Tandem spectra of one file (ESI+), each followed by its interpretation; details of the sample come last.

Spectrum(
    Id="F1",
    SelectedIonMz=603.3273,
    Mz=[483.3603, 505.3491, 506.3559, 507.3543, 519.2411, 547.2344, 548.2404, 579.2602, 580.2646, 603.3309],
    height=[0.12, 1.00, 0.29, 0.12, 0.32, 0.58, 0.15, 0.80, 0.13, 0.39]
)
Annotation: Ion formula C28H53NaO10P+; adduct and structure open. This ion alone may not settle the call. Much of the strong signal is not assigned to this ion. Eluted at 488 s.

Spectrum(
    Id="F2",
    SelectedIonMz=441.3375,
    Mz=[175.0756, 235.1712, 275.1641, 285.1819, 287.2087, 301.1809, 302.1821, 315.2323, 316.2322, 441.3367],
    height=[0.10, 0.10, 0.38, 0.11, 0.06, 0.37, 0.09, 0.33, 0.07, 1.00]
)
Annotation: Tentative formulas, best first: C29H45O3+, score 0.33. Eluted at 500 s.

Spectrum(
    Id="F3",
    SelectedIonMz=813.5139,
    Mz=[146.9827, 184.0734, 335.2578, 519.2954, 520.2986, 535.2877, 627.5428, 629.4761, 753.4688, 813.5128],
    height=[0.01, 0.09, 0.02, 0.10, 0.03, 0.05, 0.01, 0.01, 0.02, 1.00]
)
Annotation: No confident match or formula. Eluted at 545 s.

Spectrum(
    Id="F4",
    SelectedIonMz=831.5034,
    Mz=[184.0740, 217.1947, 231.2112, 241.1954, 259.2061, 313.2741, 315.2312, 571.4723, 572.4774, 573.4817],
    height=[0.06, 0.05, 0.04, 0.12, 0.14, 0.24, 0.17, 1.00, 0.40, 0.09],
    assignment=["", "C16H25+", "C17H27+", "C18H25+", "C18H27O+", "C19H37O3+", "C21H31O2+", "C37H63O4+", "", ""]
)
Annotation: A weak lead: PI 34:4, C43H75O13P, [M+H]+. Estimated probability 0.50. Eluted at 550 s.

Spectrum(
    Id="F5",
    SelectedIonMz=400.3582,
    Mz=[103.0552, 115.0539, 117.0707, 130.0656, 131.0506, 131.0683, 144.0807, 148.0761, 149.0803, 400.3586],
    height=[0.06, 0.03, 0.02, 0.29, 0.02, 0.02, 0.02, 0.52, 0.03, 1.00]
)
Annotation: Tentative formulas, best first: C27H46NO+, score 0.95. If right, neutral C27H45NO, [M+H]+. Assuming C27H46NO+: fragment formulas: 148.0761 C9H10NO+, 130.0656 C9H8N+, 117.0707 C9H9+, 115.0539 C9H7+, 103.0552 C8H7+. Eluted at 609 s.

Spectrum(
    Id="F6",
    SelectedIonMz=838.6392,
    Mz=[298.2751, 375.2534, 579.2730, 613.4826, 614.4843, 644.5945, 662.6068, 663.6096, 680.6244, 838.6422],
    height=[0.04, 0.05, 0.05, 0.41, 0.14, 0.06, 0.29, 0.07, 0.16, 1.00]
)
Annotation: Ion formula C46H89NNaO10+; adduct and structure open. This ion alone may not settle the call. Eluted at 681 s.

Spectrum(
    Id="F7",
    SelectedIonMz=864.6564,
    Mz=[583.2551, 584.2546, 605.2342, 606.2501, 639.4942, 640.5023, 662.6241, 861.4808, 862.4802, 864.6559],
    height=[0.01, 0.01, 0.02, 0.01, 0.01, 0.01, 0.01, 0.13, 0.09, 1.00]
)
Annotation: Ion formula C48H91NNaO10+; adduct and structure open. This ion alone may not settle the call. Eluted at 684 s.

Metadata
Source given for the study: food metagenome
Instrument: maXis
Food category: food_source_plant
Method: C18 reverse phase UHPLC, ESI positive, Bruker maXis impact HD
Material: Tea_leaf_unsweetened
Extract: ethanol-water (19:1)
Setting: solid material, frozen
Title: GFOP - Food - Beverage - Data set 1
